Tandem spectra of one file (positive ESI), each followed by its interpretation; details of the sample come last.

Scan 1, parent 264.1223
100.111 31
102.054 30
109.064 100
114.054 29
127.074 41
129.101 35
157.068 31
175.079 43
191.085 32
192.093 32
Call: Small ions: 102.054 C4H8NO2+, 100.111 C6H14N+. Formula candidates: C11H22NO4S+ (75% of fragment height). It comes off at 4.1 min.

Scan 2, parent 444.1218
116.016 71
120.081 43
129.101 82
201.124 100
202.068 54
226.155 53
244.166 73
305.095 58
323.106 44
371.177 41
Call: Ion formula probably C18H26N3O6S2+. Confidence 0.68. It comes off at 4.1 min.
Fragment ions: 116.016 C4H6NOS+ | 120.081 C8H10N+ | 129.101 C6H13N2O+

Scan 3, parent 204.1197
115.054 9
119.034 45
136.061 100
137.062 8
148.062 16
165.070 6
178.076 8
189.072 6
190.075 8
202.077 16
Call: Formula candidates: C9H18NO4+ (45% of fragment height). It comes off at 4.2 min.

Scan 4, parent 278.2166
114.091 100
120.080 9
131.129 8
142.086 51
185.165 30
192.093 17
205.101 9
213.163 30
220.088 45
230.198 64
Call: Small ions: 131.129 C5H15N4+. Formula candidates: C11H28N5O3+ (54% of fragment height). It comes off at 4.2 min.

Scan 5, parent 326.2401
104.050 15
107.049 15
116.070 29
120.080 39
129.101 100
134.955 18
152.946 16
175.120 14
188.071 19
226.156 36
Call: Small ions: 116.070 C5H10NO2+. Formula candidates: C17H32N3O3+ (61% of fragment height). It comes off at 4.3 min.

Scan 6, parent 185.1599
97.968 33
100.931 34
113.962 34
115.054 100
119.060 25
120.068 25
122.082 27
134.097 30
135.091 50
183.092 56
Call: No annotation. It comes off at 4.3 min.

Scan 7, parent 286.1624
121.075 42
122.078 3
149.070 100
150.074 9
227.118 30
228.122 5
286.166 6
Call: Ion formula probably C15H20N5O+. A better scan would help confirm this. Confidence 0.73. It comes off at 4.3 min.
Fragment ions: 121.075 C7H9N2+ loss of C8H11N3O | 149.070 C8H9N2O+ loss of C7H11N3 | 227.118 C14H15N2O+ loss of CH5N3 | 286.166 C15H20N5O+ precursor

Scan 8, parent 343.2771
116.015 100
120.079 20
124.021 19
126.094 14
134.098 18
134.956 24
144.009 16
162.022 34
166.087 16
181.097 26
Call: No annotation. It comes off at 4.4 min.

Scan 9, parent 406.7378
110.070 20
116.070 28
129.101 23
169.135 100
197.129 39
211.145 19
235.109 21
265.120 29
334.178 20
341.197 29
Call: Small ions: 116.070 C5H10NO2+. It comes off at 4.4 min.

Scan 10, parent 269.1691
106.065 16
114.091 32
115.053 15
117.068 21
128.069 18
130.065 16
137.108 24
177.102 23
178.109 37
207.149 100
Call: Small ions: 137.108 C8H13N2+. It comes off at 4.5 min.

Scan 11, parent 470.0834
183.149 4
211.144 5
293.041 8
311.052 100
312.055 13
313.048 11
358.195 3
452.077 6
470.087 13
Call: Likely formula C19H23N3O5S3 ([M+H]+, ion C19H24N3O5S3+). Likely class: Carboxylic acids and derivatives. Confidence 0.89. It comes off at 4.5 min.
Fragment ions: 183.149 C10H19N2O+ | 211.144 C11H19N2O2+ | 452.077 C19H22N3O4S3+ loss of H2O | 470.087 C19H24N3O5S3+ precursor
Chance of each structure for C19H23N3O5S3 [M+H]+: CC1(C(=O)O)CSC(CC(O)C2CSC(C3CS(=O)C(c4ccccc4O)=N3)N2)=N1 (in silico): 15% | CC1(C(=O)O)CSC(CC(O)C2CSC(C3CSC(c4c(O)cccc4O)=N3)N2)=N1 (in silico): 3% | other: 82%

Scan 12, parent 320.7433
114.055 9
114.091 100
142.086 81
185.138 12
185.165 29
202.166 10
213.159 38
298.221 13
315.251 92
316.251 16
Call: Small ions: 114.055 C5H8NO2+. It comes off at 4.6 min.

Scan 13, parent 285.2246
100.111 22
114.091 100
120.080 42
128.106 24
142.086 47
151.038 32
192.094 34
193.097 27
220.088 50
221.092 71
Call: Small ions: 100.111 C6H14N+. It comes off at 4.6 min.

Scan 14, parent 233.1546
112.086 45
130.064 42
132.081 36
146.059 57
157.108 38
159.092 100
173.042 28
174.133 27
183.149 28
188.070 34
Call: Unknown. It comes off at 4.6 min.

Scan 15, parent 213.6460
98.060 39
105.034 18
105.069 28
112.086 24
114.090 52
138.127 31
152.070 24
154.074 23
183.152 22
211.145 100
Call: Unassigned. It comes off at 4.6 min.

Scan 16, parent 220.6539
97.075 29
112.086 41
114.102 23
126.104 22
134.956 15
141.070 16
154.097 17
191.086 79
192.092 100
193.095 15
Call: Not annotated. It comes off at 4.7 min.

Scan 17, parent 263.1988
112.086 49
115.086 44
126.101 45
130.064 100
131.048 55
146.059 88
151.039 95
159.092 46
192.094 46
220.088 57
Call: Small ions: 115.086 C5H11N2O+. It comes off at 4.7 min.

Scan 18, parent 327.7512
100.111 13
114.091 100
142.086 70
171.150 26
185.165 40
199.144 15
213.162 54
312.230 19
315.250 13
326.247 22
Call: Small ions: 100.111 C6H14N+. It comes off at 4.8 min.

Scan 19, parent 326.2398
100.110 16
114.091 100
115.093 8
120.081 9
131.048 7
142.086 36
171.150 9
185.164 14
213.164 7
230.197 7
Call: Small ions: 100.110 C6H14N+. Formula candidates: C17H32N3O3+ (84% of fragment height). It comes off at 4.8 min.

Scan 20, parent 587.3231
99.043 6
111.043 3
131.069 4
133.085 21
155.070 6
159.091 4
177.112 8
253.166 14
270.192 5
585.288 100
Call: Ion formula probably C26H51O14+. A better scan would help confirm this. It comes off at 4.9 min.

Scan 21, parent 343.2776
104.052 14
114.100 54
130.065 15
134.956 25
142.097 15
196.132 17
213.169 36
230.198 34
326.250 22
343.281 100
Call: Ion formula probably C16H35N6O2+. A better scan would help confirm this. Confidence 0.76. It comes off at 5.0 min.
Fragment ions: 114.100 C5H12N3+ | 130.065 C9H8N+ | 142.097 C6H12N3O+ | 196.132 C11H18NO2+ loss of C5H17N5 | 213.169 C10H21N4O+ loss of C6H14N2O | 230.198 C10H24N5O+ loss of C6H11NO | 326.250 C16H32N5O2+ loss of NH3 | 343.281 C16H35N6O2+ precursor

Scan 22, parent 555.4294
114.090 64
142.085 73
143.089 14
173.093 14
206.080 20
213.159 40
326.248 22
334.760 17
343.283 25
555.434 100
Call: Not annotated. It comes off at 5.0 min.

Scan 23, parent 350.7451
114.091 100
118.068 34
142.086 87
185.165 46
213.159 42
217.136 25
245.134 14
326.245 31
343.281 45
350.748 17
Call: Unknown. It comes off at 5.0 min.

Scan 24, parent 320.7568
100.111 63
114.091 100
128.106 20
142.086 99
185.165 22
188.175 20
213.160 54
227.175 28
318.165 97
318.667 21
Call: Small ions: 100.111 C6H14N+. It comes off at 5.1 min.

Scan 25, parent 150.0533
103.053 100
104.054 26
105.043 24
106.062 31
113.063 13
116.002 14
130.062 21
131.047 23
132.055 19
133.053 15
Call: Ion formula probably C8H8NO2+. Some main peaks are unassigned, so the spectrum may be mixed. It comes off at 5.1 min.

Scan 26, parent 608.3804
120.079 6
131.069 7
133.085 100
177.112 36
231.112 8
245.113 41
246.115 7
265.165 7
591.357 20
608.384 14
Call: [M+NH4]+ of C26H54O14, probably HO-PEG13-OH, OCCOCCOCCOCCOCCOCCOCCOCCOCCOCCOCCOCCOCCO. Likely class: Organooxygen compounds. Confidence 0.71. It comes off at 5.1 min.
Fragment ions: 131.069 C6H11O3+ | 245.113 C15H17O3+ | 591.357 C26H55O14+ loss of NH3 | 608.384 C26H58NO14+ precursor
Chance of each structure for C26H54O14 [M+NH4]+: HO-PEG13-OH, OCCOCCOCCOCCOCCOCCOCCOCCOCCOCCOCCOCCOCCO: 71% | other: 29%

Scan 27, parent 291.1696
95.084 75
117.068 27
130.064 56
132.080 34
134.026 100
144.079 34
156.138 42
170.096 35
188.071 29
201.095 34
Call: Likely formula C16H22N2O3 ([M+H]+, ion C16H23N2O3+). Confidence 0.74. It comes off at 5.1 min.
Fragment ions: 95.084 C7H11+ loss of C9H12N2O3 | 117.068 C9H9+ loss of C7H14N2O3 | 130.064 C9H8N+ loss of C7H15NO3 | 132.080 C9H10N+ loss of C7H13NO3 | 144.079 C10H10N+ loss of C6H13NO3 | 156.138 C9H18NO+ loss of C7H5NO2 | 170.096 C12H12N+ loss of C4H11NO3 | 188.071 C11H10NO2+ loss of C5H13NO

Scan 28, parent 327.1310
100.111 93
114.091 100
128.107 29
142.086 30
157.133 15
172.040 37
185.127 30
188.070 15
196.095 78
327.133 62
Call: Small ions: 100.111 C6H14N+. It comes off at 5.1 min.

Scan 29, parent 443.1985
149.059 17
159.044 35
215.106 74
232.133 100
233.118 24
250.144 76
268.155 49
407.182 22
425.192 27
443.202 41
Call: [M+H]+ of C20H30N2O9, probably Amicoumacin B, CC(C)CC(NC(=O)C(O)C(O)C(N)CC(=O)O)C(O)Cc1cccc(O)c1C(=O)O. Likely class: Carboxylic acids and derivatives. Confidence 0.74. It comes off at 5.1 min.
Fragment ions: 149.059 C9H9O2+ | 159.044 C10H7O2+ | 215.106 C14H15O2+ | 232.133 C14H18NO2+ | 233.118 C14H17O3+ | 250.144 C14H20NO3+ loss of C6H11NO6 | 268.155 C14H22NO4+ from *NC(CC(C)C)C(O)Cc1cccc(O)c1C(=O)O | 407.182 C20H27N2O7+ loss of 2 H2O | 425.192 C20H29N2O8+ loss of H2O | 443.202 C20H31N2O9+ precursor
Chance of each structure for C20H30N2O9 [M+H]+: Amicoumacin B, CC(C)CC(NC(=O)C(O)C(O)C(N)CC(=O)O)C(O)Cc1cccc(O)c1C(=O)O: 74% | other: 26%

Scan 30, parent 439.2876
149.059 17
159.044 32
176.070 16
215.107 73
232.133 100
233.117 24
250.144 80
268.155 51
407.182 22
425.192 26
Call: Ion formula probably C22H39N4O5+. Confidence 0.59. It comes off at 5.2 min.
Fragment ions: 149.059 C9H9O2+ | 159.044 C10H7O2+ | 176.070 C10H10NO2+ | 215.107 C14H15O2+ | 232.133 C14H18NO2+ | 233.117 C14H17O3+ | 250.144 C14H20NO3+ loss of C8H19N3O2 | 268.155 C14H22NO4+ loss of C8H17N3O

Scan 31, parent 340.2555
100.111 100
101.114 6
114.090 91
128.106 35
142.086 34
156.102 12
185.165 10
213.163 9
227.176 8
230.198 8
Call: Small ions: 100.111 C6H14N+. Formula candidates: C18H34N3O3+ (86% of fragment height). It comes off at 5.2 min.

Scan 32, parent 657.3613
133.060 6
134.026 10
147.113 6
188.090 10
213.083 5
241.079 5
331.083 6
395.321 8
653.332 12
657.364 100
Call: Ion formula probably C28H58NaO15+. Another ion of the same compound would help confirm this. It comes off at 5.3 min.

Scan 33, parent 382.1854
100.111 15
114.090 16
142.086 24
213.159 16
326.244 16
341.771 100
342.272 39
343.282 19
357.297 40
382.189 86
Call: Ion formula probably C19H28NO7+. A better scan would help confirm this. Some main peaks are unassigned, so the spectrum may be mixed. It comes off at 5.3 min.

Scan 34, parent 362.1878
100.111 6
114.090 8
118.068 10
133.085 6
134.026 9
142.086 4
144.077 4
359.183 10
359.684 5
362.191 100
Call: Small ions: 100.111 C6H14N+. It comes off at 5.3 min.

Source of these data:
Species: Photorhabdus or Xenorhabdus
Instrument: impact
Preparation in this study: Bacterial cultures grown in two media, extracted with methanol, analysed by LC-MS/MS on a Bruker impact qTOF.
Material: bacterial culture extract
Method: Bruker impact qTOF LC-MS/MS
Extract: methanol
Data set: PhotoXeno Thai screen
Accession: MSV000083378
